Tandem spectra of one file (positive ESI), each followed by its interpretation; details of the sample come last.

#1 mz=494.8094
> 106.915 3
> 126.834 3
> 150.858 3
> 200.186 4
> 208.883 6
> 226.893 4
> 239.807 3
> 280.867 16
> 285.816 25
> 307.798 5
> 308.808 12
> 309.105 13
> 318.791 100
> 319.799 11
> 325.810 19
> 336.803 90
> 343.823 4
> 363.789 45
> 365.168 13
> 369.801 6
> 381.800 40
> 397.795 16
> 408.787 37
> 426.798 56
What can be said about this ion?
Likely inorganic or metal-containing ion. Confidence 0.80. RT = 10.3 min

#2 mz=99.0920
> 80.050 2
> 81.070 14
> 82.066 100 <C5H8N+>
> 88.005 7
> 97.010 2
> 99.092 31 <C5H11N2+ (precursor)>
What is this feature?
Tentative composition C5H11N2+. Confidence 0.67. RT = 10.3 min

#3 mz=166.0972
> 84.045 6 <C4H6NO+>
> 107.060 2
> 111.092 2
> 115.964 17
> 116.972 5
> 120.056 2
> 124.021 1
> 124.087 100 <C6H10N3+>
> 125.071 6 <C6H9N2O+>
> 125.082 2
> 125.107 2
> 133.974 1
> 142.967 22
> 148.087 3
> 149.107 1
> 151.075 2
> 154.080 1
> 166.097 55 <C8H12N3O+ (precursor)>
What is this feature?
C8H12N3O+; most likely C8H11N3O as [M+H]+. No structure assigned. Confidence 0.88. RT = 10.3 min.
Chance of each structure for C8H11N3O [M+H]+: N-(2,5-dimethylpyrimidin-4-yl)acetamide, CC(=O)Nc1nc(C)ncc1C (in silico): 8%; N-(4,6-dimethylpyrimidin-2-yl)acetamide, CC(=O)Nc1nc(C)cc(C)n1: 4%; not listed: 88%

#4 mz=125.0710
> 81.045 2
> 81.070 2
> 82.053 2
> 82.066 15 <C5H8N+>
> 83.056 20
> 83.061 100 <C4H7N2+>
> 84.045 4
> 84.054 3
> 84.060 15
> 84.064 8
> 84.081 8
> 85.077 4
> 97.065 2
> 97.076 7 <C5H9N2+>
> 108.081 18
> 110.084 3
Best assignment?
Tentative composition C6H9N2O+. Possibly formed in the source. Confidence 0.61. RT = 10.5 min

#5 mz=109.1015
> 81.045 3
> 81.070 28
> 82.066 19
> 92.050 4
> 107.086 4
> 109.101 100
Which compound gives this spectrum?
Tentative composition C8H13+. A better scan would help confirm this. RT = 10.5 min

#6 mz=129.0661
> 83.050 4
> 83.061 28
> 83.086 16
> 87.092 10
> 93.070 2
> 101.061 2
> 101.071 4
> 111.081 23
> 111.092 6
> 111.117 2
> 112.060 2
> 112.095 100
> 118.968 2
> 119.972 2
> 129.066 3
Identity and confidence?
Tentative composition C5H9N2O2+. Some main peaks are unassigned, so the spectrum may be mixed. RT = 10.6 min

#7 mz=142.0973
> 81.045 16 <C4H5N2+>
> 83.025 3
> 83.061 4
> 84.081 3
> 86.084 2
> 98.072 2
> 99.056 6 <C4H7N2O+>
> 99.092 2
> 100.051 100 <C3H6N3O+>
> 100.087 17 <C4H10N3+>
> 100.957 3
> 101.071 8 <C4H9N2O+>
> 109.040 10
> 112.088 2
> 113.964 17
> 118.968 41
> 125.108 9
> 131.974 3
> 142.098 4 <C6H12N3O+ (precursor)>
What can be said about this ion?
C6H12N3O+; most likely C6H11N3O as [M+H]+. No structure assigned. Confidence 0.85. RT = 10.6 min

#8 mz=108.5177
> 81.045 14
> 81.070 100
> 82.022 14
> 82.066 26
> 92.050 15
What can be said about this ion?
No confident formula. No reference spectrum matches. RT = 10.6 min

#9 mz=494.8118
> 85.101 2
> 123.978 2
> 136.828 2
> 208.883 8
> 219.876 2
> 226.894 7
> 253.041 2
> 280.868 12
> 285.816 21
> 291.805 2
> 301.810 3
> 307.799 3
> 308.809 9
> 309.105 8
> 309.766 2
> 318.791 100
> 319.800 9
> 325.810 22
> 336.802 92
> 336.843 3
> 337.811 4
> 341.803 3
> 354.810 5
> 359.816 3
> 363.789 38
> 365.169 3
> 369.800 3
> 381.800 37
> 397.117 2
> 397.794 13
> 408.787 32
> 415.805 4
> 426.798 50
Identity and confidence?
Likely inorganic or metal-containing ion. Confidence 0.80. RT = 10.7 min

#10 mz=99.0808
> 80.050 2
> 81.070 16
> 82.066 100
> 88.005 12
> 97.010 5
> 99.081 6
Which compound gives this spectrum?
Neutral losses: H2O to 81.070. Fragments with one fitting formula: 81.070 C6H9+. No confident formula. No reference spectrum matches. RT = 10.8 min

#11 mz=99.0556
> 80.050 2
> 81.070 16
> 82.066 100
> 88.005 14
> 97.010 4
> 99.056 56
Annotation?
Composition C4H7N2O+; not identified further. Possibly formed in the source. Some main peaks are unassigned, so the spectrum may be mixed. RT = 10.8 min

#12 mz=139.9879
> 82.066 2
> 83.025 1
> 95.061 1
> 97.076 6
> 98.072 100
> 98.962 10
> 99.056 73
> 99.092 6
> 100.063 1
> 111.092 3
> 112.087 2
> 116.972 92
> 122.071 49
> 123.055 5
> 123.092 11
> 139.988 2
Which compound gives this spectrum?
No confident formula. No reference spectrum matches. RT = 10.9 min

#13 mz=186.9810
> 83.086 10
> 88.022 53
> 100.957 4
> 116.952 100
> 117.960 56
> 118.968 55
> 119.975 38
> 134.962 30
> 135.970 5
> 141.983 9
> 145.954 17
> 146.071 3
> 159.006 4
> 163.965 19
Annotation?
Likely inorganic or metal-containing ion. Confidence 0.80. RT = 11.0 min

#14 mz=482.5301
> 85.102 2 <C6H13+>
> 226.252 2
> 254.284 11
> 258.279 5 <C16H36NO+>
> 282.315 2 <C19H40N+>
> 286.311 1 <C18H40NO+>
> 464.519 11 <C32H66N+>
> 482.529 100 <C32H68NO+ (precursor)>
Which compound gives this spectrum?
C32H68NO+; most likely C32H67NO as [M+H]+. No structure assigned. Confidence 0.81. RT = 11.1 min.
Chance of each structure for C32H67NO [M+H]+: N-hexadecylhexadecan-1-amine oxide, CCCCCCCCCCCCCCCC[NH+]([O-])CCCCCCCCCCCCCCCC: 43%; not listed: 57%

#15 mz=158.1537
> 86.084 1
> 87.056 19
> 102.092 23 <C5H12NO+>
> 158.154 100 <C9H20NO+ (precursor)>
Best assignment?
C9H20NO+; most likely C9H19NO as [M+H]+. No structure assigned. Confidence 0.89. RT = 11.1 min

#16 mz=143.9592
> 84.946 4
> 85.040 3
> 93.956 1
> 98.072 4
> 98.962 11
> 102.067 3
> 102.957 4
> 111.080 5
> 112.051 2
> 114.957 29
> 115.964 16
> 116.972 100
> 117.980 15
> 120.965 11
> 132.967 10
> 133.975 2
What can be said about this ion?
Likely inorganic or metal-containing ion. Confidence 0.80. RT = 11.4 min

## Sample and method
Species: Streptomyces albus
Instrument: Q Exactive
Preparation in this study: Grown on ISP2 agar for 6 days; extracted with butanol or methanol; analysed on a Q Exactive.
Strain: ATCC 21838
Time: 6 days
Medium: ISP2 agar
Data set: Streptomyces albus ATCC 21838
